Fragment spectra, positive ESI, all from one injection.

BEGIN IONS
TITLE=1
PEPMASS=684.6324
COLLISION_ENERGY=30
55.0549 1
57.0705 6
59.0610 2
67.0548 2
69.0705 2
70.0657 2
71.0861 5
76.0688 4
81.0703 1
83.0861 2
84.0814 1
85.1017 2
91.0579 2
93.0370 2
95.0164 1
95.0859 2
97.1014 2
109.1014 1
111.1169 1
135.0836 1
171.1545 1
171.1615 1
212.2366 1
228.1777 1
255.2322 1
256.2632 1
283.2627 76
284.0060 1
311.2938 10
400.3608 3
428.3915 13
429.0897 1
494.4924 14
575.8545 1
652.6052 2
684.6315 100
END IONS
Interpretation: Small ions: 71.0861 C5H11+, 57.0705 C4H9+.

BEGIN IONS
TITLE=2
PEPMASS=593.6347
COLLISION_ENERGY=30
59.0611 17 C2H7N2+
60.0645 1
60.9816 2
71.0862 10 C5H11+
87.0179 2
88.0762 9 C4H10NO+
88.1126 100 C5H14N+
97.1019 2
125.8778 2
234.2166 2
268.2999 9 C18H38N+
309.3266 4 C20H41N2+
310.3100 22
327.3369 3
335.1053 1
410.1089 2
481.7226 2
506.5300 21 C34H68NO+ (C5H13N lost)
534.5626 2
END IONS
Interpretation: Ion formula probably C39H81N2O+. (p = 0.66).

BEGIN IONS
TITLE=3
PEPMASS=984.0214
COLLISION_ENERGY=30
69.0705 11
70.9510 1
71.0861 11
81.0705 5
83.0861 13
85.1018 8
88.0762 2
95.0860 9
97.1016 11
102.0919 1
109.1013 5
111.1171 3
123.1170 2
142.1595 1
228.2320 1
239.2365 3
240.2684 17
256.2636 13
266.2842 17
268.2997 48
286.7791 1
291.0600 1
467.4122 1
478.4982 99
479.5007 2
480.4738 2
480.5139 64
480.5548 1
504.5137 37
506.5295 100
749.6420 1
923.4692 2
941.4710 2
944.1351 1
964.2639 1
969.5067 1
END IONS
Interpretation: Small ions: 97.1016 C7H13+, 95.0860 C7H11+, 85.1018 C6H13+, 83.0861 C6H11+, 81.0705 C6H9+, 71.0861 C5H11+, 69.0705 C5H9+.

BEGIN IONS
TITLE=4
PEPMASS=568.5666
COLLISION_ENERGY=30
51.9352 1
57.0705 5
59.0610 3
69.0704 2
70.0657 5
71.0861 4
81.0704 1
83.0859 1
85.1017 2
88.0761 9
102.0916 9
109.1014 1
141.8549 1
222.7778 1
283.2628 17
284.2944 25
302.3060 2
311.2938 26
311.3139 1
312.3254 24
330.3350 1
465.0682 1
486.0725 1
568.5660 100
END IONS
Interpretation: Composition C36H74NO3+; not identified further.

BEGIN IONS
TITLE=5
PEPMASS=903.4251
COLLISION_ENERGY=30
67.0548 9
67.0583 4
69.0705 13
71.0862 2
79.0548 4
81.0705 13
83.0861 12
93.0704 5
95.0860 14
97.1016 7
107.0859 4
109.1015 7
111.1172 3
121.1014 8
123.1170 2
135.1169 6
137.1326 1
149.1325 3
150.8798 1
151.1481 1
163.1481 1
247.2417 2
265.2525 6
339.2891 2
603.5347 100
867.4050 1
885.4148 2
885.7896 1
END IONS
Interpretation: Small ions: 135.1169 C10H15+, 121.1014 C9H13+, 109.1015 C8H13+, 97.1016 C7H13+, 95.0860 C7H11+, 83.0861 C6H11+, 81.0705 C6H9+, 69.0705 C5H9+, 67.0548 C5H7+.

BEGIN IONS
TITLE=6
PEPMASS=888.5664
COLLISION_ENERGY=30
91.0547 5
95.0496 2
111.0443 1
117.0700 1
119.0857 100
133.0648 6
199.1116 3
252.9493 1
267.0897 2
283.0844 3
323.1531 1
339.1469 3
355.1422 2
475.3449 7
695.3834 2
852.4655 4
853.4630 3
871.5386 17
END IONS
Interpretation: Small ions: 133.0648 C9H9O+, 119.0857 C9H11+, 91.0547 C7H7+.

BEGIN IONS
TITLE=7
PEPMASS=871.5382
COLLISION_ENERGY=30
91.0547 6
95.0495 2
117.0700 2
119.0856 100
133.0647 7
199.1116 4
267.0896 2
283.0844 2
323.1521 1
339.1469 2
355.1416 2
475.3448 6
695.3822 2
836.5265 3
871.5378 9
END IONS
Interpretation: Small ions: 119.0856 C9H11+, 91.0547 C7H7+.

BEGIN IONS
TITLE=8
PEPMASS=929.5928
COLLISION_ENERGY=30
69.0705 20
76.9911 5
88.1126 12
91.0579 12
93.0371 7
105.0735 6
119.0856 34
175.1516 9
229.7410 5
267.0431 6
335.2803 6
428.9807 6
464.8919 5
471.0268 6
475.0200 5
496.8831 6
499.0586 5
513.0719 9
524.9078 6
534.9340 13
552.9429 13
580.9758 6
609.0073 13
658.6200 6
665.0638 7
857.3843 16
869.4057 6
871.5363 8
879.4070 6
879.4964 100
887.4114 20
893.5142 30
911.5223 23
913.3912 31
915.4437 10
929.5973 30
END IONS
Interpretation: Small ions: 119.0856 C9H11+, 88.1126 C5H14N+, 69.0705 C5H9+.

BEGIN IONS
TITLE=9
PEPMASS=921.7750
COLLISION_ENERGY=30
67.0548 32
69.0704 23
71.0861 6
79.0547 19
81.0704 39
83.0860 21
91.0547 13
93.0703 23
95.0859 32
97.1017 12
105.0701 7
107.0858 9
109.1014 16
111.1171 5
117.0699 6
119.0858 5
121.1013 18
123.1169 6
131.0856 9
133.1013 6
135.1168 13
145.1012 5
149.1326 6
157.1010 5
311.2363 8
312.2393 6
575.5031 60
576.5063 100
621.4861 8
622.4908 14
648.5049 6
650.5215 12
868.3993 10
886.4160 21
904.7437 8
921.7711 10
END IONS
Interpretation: Small ions: 149.1326 C11H17+, 145.1012 C11H13+, 133.1013 C10H13+, 131.0856 C10H11+, 123.1169 C9H15+, 121.1013 C9H13+, 119.0858 C9H11+, 117.0699 C9H9+, 111.1171 C8H15+, 109.1014 C8H13+, 107.0858 C8H11+, 105.0701 C8H9+, 97.1017 C7H13+, 95.0859 C7H11+, 93.0703 C7H9+, 91.0547 C7H7+, 83.0860 C6H11+, 81.0704 C6H9+, 79.0547 C6H7+, 71.0861 C5H11+, 69.0704 C5H9+, 67.0548 C5H7+.

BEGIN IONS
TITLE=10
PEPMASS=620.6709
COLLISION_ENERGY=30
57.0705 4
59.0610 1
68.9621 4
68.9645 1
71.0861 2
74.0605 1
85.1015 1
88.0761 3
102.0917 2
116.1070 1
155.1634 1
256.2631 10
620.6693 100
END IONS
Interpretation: Small ions: 116.1070 C6H14NO+, 102.0917 C5H12NO+, 88.0761 C4H10NO+, 85.1015 C6H13+, 74.0605 C3H8NO+, 71.0861 C5H11+, 57.0705 C4H9+.

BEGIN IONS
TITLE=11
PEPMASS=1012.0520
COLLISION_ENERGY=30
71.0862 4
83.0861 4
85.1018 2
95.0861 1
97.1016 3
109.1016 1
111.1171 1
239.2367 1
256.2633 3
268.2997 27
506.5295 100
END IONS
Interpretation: Composition C68H135N2O2+; not identified further.

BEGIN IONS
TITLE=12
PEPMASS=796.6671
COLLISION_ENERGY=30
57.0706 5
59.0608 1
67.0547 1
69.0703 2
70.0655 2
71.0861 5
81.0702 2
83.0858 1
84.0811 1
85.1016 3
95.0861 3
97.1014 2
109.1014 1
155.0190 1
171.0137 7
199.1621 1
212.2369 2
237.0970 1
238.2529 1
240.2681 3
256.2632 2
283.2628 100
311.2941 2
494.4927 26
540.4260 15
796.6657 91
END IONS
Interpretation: Ion formula probably C47H90NO8+.

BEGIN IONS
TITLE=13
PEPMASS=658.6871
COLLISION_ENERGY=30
55.0548 18 C4H7+
57.0705 23 C4H9+
67.0547 11 C5H7+
69.0705 36 C5H9+
71.0862 15 C5H11+
81.0705 16 C6H9+
83.0860 29 C6H11+
85.1016 9 C6H13+
95.0859 21 C7H11+
97.1015 25 C7H13+
109.1014 14 C8H13+
111.1171 10 C8H15+
123.1169 8 C9H15+
252.2682 14
256.2639 10 C16H34NO+
266.2843 9 C18H36N+
408.4193 6
420.4549 10
422.4362 8 C28H56NO+
436.4515 8 C29H58NO+
450.4659 10
464.4821 11
476.4833 6 C32H62NO+ (C13H26 lost)
478.4986 10 C32H64NO+ (C13H24 lost)
490.4970 22
504.5124 18
506.5296 6
518.5280 9
520.5469 7 C35H70NO+ (C10H18 lost)
532.5448 12
560.5760 7
574.5917 15
605.3536 22
623.3639 11
640.3068 6
658.6854 100 C45H88NO+ precursor
END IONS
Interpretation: Ion formula probably C45H88NO+. (p = 0.54).

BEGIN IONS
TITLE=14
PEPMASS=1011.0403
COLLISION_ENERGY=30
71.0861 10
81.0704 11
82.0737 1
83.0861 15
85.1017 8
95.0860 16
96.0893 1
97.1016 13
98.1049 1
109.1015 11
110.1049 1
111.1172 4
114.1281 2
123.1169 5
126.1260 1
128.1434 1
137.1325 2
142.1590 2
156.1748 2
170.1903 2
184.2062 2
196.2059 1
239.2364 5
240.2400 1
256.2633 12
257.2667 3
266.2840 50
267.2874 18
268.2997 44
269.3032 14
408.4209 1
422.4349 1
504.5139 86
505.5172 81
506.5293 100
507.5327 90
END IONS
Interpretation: Small ions: 109.1015 C8H13+, 97.1016 C7H13+, 95.0860 C7H11+, 85.1017 C6H13+, 83.0861 C6H11+, 81.0704 C6H9+, 71.0861 C5H11+.

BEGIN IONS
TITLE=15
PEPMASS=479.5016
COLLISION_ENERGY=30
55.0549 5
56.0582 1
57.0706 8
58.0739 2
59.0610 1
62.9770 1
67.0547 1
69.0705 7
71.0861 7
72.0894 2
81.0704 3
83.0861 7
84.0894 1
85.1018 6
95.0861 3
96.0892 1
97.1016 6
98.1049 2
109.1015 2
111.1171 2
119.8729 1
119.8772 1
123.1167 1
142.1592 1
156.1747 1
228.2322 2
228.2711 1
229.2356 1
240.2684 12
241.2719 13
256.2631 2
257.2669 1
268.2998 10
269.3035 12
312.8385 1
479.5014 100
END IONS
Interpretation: Composition C32H64NO+; not identified further. What was isolated is the M+1 isotope of that ion.

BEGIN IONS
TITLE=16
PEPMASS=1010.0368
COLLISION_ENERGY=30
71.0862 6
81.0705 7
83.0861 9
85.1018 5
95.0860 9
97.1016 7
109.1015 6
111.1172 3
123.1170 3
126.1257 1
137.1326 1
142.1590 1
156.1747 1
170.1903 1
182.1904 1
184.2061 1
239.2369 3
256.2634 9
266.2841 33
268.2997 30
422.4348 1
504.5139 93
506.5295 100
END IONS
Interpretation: Small ions: 109.1015 C8H13+, 97.1016 C7H13+, 95.0860 C7H11+, 83.0861 C6H11+, 81.0705 C6H9+, 71.0862 C5H11+.
